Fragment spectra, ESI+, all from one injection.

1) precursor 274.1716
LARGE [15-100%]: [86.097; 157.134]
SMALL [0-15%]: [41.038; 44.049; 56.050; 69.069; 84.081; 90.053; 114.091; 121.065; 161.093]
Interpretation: Fragments with one fitting formula: 157.134 C8H17N2O+, 44.049 C2H6N+. Formula: undetermined. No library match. Retention 86 s.

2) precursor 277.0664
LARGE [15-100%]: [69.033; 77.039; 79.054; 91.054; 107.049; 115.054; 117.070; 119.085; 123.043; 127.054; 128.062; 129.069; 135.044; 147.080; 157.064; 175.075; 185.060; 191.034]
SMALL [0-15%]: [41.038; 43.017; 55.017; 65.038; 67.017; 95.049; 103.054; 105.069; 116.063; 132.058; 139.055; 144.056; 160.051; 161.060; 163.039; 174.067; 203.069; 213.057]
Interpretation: Fragments with one fitting formula: 127.054 C10H7+, 119.085 C9H11+, 115.054 C9H7+, 105.069 C8H9+, 103.054 C8H7+, 91.054 C7H7+, 79.054 C6H7+, 77.039 C6H5+, 65.038 C5H5+, 55.017 C3H3O+, 43.017 C2H3O+, 41.038 C3H5+. Formula candidates: C12H14NaO6+ (97% of fragment height). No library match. Retention 141 s.

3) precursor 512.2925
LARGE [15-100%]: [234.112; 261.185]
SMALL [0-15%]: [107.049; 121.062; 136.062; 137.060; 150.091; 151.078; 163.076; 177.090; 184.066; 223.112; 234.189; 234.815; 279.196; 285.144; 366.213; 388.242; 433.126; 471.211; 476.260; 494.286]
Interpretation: Formula candidates: C29H42N3O3S+ (87% of fragment height). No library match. Retention 384 s.

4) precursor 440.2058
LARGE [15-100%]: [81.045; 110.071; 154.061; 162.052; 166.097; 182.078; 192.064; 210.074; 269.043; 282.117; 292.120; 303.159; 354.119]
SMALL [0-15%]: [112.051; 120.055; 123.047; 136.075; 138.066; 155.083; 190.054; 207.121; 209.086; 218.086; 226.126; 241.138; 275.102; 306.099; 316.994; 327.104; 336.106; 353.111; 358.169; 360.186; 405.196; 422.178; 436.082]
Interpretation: Fragments with one fitting formula: 120.055 C6H6N3+, 81.045 C4H5N2+. Formula: undetermined. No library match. Retention 178 s.

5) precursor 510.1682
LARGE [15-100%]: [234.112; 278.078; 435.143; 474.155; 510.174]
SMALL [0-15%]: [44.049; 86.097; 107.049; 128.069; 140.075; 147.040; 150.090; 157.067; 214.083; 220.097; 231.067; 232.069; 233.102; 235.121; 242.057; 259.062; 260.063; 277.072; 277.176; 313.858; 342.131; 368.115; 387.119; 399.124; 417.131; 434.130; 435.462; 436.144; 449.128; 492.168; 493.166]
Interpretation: Formula candidates: C26H28N3O6S+ (93% of fragment height). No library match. Retention 225 s.

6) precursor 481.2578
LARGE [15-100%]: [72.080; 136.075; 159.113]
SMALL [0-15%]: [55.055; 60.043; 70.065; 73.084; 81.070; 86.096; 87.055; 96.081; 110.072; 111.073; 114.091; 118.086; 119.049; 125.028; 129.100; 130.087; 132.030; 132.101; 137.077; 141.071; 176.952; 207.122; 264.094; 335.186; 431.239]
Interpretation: Fragments with one fitting formula: 87.055 C3H7N2O+, 72.080 C4H10N+. Formula: undetermined. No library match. Retention 175 s.

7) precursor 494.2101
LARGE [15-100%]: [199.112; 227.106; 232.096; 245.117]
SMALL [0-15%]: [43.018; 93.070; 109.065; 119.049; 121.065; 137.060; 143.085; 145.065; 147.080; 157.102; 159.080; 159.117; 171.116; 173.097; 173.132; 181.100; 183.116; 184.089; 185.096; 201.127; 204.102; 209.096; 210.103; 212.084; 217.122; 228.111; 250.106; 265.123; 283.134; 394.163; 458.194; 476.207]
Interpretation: Fragments with one fitting formula: 171.116 C13H15+, 93.070 C7H9+. Formula: undetermined. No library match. Retention 313 s.

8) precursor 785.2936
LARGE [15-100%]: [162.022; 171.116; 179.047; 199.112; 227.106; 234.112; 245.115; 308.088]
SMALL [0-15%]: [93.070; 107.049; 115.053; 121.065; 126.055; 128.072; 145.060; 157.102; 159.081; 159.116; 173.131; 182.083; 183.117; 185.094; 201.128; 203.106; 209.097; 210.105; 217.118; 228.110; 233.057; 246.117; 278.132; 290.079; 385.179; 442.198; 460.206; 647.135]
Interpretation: Fragments with one fitting formula: 171.116 C13H15+, 159.116 C12H15+, 157.102 C12H13+, 93.070 C7H9+. Formula: undetermined. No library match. Retention 254 s.

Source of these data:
Species: Penicillium atrosanguineum
Mass spectrometer: 6545 Q-TOF LC/MS
Preparation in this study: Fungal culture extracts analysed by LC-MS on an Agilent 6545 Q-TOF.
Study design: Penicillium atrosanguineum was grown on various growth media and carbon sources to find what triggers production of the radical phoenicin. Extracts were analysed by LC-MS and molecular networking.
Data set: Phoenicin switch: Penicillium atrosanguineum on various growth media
